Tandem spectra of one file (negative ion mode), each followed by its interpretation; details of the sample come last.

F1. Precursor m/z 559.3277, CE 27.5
(59.014,999) C2H3O2-, (61.988,44), (70.099,68), (145.030,98) C9H5O2-, (161.025,102) C9H5O3-, (455.315,73), (485.327,49) C30H45O5- (C2H2O3 lost), (487.344,197) C30H47O5- (C2O3 lost)
Likely formula C32H48O8 ([M-H]-, ion C32H47O8-).

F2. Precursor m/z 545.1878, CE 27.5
(59.014,123) C2H3O2-, (60.993,167) CHO3-, (88.988,999) C2HO4-, (223.133,45), (267.124,49) C14H19O5-, (369.156,53) C18H25O8-
Tentative composition C24H33O14-.

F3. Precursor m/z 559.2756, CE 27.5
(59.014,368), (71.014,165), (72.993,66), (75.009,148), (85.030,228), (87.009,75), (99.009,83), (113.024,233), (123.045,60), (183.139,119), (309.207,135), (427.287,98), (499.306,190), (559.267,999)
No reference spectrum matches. No confident formula. Low-mass fragments fit 123.045 C7H7O2-, 113.024 C5H5O3-, 99.009 C4H3O3-, 87.009 C3H3O3-, 85.030 C4H5O2-, 75.009 C2H3O3-, 72.993 C2HO3-, 71.014 C3H3O2-, 59.014 C2H3O2-.

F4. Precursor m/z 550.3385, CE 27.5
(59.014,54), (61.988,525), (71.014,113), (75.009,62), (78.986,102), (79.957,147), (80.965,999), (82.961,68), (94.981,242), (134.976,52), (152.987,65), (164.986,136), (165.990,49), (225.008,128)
Tentative composition C30H48NO8-.

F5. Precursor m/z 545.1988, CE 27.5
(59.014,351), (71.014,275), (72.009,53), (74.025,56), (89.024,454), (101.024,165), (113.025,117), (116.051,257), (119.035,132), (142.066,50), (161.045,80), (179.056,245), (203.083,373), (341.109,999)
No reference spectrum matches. Tentative formulas, best first: C23H33N2O13-, score 0.80. If right, neutral C23H34N2O13, [M-H]-. If C23H33N2O13-: assigned ions: 341.109 C12H21O11-, 203.083 C11H11N2O2-, 179.056 C6H11O6-, 161.045 C6H9O5-, 142.066 C10H8N-, 119.035 C4H7O4-, 116.051 C8H6N-, 113.025 C5H5O3-, 101.024 C4H5O3-, 89.024 C3H5O3-, 74.025 C2H4NO2-, 72.009 C2H2NO2-, 71.014 C3H3O2-, 59.014 C2H3O2-.

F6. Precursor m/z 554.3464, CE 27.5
(59.014,206) C2H3O2-, (78.959,187) O3P-, (224.069,80) C7H15NO5P-, (255.233,999) C16H31O2-, (256.236,68), (480.309,579) C23H47NO7P- (C3H6O2 lost), (481.313,56)
Likely the lipid LPC 16:0 (C24H50NO7P, [M+CH3COO]-).

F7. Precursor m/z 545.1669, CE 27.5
(59.014,999) C2H3O2-, (71.014,146) C3H3O2-, (85.030,70) C4H5O2-, (88.988,65) C2HO4-, (101.024,89) C4H5O3-, (113.024,85) C5H5O3-, (116.929,83), (121.030,65) C7H5O2-, (123.045,63) C7H7O2-, (135.045,69) C8H7O2-, (176.048,155) C10H8O3-•, (341.103,768), (441.336,82), (485.317,148)
Tentative composition C27H29O12-.

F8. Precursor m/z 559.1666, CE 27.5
(147.045,57) C9H7O2-, (149.061,999) C9H9O2-, (150.064,40), (311.113,57) C15H19O7-, (353.125,61) C17H21O8-, (559.169,57) C24H31O15- (precursor)
Likely formula C24H32O15 ([M-H]-, ion C24H31O15-).

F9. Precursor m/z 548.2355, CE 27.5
(59.014,999) C2H3O2-, (61.988,534), (71.014,152) C3H3O2-, (73.029,47) C3H5O2-, (85.030,78) C4H5O2-, (89.024,41) C3H5O3-, (101.024,101) C4H5O3-, (113.024,86) C5H5O3-, (345.301,45), (488.332,82), (489.343,260), (506.344,51), (507.354,157)
Tentative composition C24H38NO13-.

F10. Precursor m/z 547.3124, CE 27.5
(59.014,117) C2H3O2-, (251.202,999) C16H27O2-, (252.205,70), (253.093,129) C9H17O8-
Tentative composition C27H47O11-.

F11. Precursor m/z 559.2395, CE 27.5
(59.014,184) C2H3O2-, (101.024,57) C4H5O3-, (117.035,72) C8H5O-, (145.030,262) C9H5O2-, (187.040,83) C11H7O3-, (249.187,78) C16H25O2-, (267.196,754) C16H27O3-, (268.199,59), (275.165,104) C17H23O3-, (293.176,492) C17H25O4-, (311.186,999) C17H27O5-, (312.191,77), (353.197,63), (515.248,125)
Tentative composition C26H39O13-.

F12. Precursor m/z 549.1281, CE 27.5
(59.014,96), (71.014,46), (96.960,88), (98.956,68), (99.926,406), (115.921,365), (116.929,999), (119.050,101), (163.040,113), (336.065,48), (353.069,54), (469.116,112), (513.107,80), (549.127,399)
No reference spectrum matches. No confident formula. Low-mass fragments fit 119.050 C8H7O-, 59.014 C2H3O2-.

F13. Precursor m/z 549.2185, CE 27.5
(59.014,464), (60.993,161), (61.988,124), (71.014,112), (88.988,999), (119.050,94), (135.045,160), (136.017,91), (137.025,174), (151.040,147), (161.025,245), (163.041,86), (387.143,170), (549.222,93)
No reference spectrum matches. No confident formula. Low-mass fragments fit 151.040 C8H7O3-, 119.050 C8H7O-, 71.014 C3H3O2-, 59.014 C2H3O2-.

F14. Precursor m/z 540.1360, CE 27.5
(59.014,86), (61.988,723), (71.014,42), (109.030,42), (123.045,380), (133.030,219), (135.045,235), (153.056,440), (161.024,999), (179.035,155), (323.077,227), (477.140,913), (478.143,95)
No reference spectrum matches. No confident formula. Low-mass fragments fit 153.056 C8H9O3-, 123.045 C7H7O2-, 59.014 C2H3O2-.

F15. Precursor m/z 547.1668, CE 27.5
(59.014,236) C2H3O2-, (71.014,246) C3H3O2-, (85.030,172) C4H5O2-, (113.025,465) C5H5O3-, (119.050,965) C8H7O-, (133.066,193) C9H9O-, (145.030,674) C9H5O2-, (161.061,403) C10H9O2-, (163.040,999) C9H7O3-, (187.040,219), (205.050,709) C11H9O4-, (235.061,305) C12H11O5-, (265.072,400) C13H13O6-, (325.093,174) C15H17O8-
[M+CH3COO]- of C21H28O13; a weak lead is O=C(C=Cc1ccc(O)cc1)OCC1OC(O)C(OC2OC(CO)C(O)C(O)C2O)C(O)C1O or something close to it.
Ranked candidates for C21H28O13 [M+CH3COO]-: O=C(C=Cc1ccc(O)cc1)OCC1OC(OC2(CO)OC(CO)C(O)C2O)C(O)C(O)C1O, p=6% | O=C(C=Cc1ccc(O)cc1)OCC1OC(O)C(OC2OC(CO)C(O)C(O)C2O)C(O)C1O, p=6% | something else, p=88%

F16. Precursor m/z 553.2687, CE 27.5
(61.988,36), (71.014,61) C3H3O2-, (78.986,53) CH3O2S-, (79.957,103), (80.965,663) HO3S-, (85.029,36) C4H5O2-, (94.981,146) CH3O3S-, (106.981,37) C2H3O3S-, (134.976,41) C3H3O4S-, (148.991,58) C4H5O4S-, (152.986,55) C3H5O5S-, (164.986,112) C4H5O5S-, (225.007,132) C6H9O7S-, (553.269,999) C25H45O11S- (precursor)
Likely formula C25H46O11S ([M-H]-, ion C25H45O11S-). Class: Glycerolipids.

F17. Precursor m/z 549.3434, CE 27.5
(59.014,999) C2H3O2-, (61.988,63), (121.030,67) C7H5O2-, (161.024,51) C9H5O3-, (455.317,101) C29H43O4- (C2H6O4 lost), (471.311,69) C29H43O5- (C2H6O3 lost)
Tentative composition C31H49O8-.

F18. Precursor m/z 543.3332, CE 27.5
(59.014,590) C2H3O2-, (61.988,62), (71.014,45) C3H3O2-, (71.050,71) C4H7O-, (83.050,53) C5H7O-, (133.030,33) C8H5O2-, (135.045,69) C8H7O2-, (145.030,42) C9H5O2-, (161.024,92) C9H5O3-, (179.035,44) C9H7O4-, (195.030,54) C9H7O5-, (197.045,48), (289.181,41) C18H25O3-, (543.332,999) C32H47O7- (precursor)
Tentative composition C32H47O7-.

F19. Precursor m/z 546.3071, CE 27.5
(59.014,380) C2H3O2-, (60.017,51), (61.018,49), (61.988,999), (117.035,100) C8H5O-, (118.038,40), (145.030,287) C9H5O2-, (146.033,124)
Tentative composition C30H44NO8-.

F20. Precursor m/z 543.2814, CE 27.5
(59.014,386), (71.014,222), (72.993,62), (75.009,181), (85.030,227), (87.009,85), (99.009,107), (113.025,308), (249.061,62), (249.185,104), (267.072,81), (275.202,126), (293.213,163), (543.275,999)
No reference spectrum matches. No confident formula. Low-mass fragments fit 113.025 C5H5O3-, 99.009 C4H3O3-, 87.009 C3H3O3-, 85.030 C4H5O2-, 75.009 C2H3O3-, 72.993 C2HO3-, 71.014 C3H3O2-, 59.014 C2H3O2-.

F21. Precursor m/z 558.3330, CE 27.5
(78.959,216), (224.069,86), (283.264,999) C18H35O2-, (284.268,70), (508.341,725) C25H51NO7P- (CH3Cl lost), (509.343,71)
Likely the lipid LPC 18:0 (C26H54NO7P, [M+Cl]-).

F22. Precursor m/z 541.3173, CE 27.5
(59.014,999) C2H3O2-
Tentative composition C32H45O7-.

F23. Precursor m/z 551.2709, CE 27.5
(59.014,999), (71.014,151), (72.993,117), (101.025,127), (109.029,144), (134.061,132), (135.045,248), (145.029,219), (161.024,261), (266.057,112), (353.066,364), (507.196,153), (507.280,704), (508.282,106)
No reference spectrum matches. No confident formula. Low-mass fragments fit 109.029 C6H5O2-, 101.025 C4H5O3-, 72.993 C2HO3-, 71.014 C3H3O2-, 59.014 C2H3O2-.

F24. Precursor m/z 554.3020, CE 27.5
(78.959,220), (80.965,117), (224.069,96), (279.233,999) C18H31O2-, (280.237,66), (472.353,55), (504.310,679), (505.312,82)
Likely the lipid LPC 18:2 (C26H50NO7P, [M+Cl]-).

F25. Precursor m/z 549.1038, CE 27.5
(121.030,999) C7H5O2-, (161.025,50) C9H5O3-, (165.019,578) C8H5O4-, (549.104,276) C28H21O12- (precursor)
[M-H]- of C28H22O12; a weak lead is O=C(O)c1ccc(C(=O)OCCOC(=O)c2ccc(C(=O)OCCOC(=O)c3ccc(C(=O)O)cc3)cc2)cc1 or something close to it.
Ranked candidates for C28H22O12 [M-H]-: O=C(O)c1ccc(C(=O)OCCOC(=O)c2ccc(C(=O)OCCOC(=O)c3ccc(C(=O)O)cc3)cc2)cc1, p=38% | something else, p=62%

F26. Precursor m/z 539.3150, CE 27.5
(59.014,999) C2H3O2-, (71.014,438) C3H3O2-, (73.030,413) C3H5O2-, (83.014,115) C4H3O2-, (89.025,92) C3H5O3-, (101.025,357) C4H5O3-, (113.024,88) C5H5O3-, (149.097,101) C10H13O-, (167.108,111) C10H15O2-, (239.119,113), (479.249,153), (497.276,95), (503.338,192) C30H47O6- (HCl lost), (521.278,104)
Tentative composition C30H48ClO6-.

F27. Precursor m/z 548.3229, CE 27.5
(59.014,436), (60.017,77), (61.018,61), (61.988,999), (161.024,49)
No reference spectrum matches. Tentative formulas, best first: C30H46NO8-, score 0.87. If C30H46NO8-: main product ions: 161.024 C9H5O3-, 59.014 C2H3O2-.

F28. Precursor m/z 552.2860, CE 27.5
(78.959,309), (168.043,41), (224.069,103) C7H15NO5P-, (253.217,41) C16H29O2-, (277.217,999) C18H29O2-, (278.221,70), (502.294,776), (503.297,84)
A weak lead: LPC 18:3, C26H48NO7P, [M+Cl]-.

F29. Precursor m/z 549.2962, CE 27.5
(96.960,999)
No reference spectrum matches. Tentative formulas, best first: C23H49O12S-, score 0.10.

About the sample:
Organism listed for the study: Perilla frutescens
Instrument: Q Exactive
Title: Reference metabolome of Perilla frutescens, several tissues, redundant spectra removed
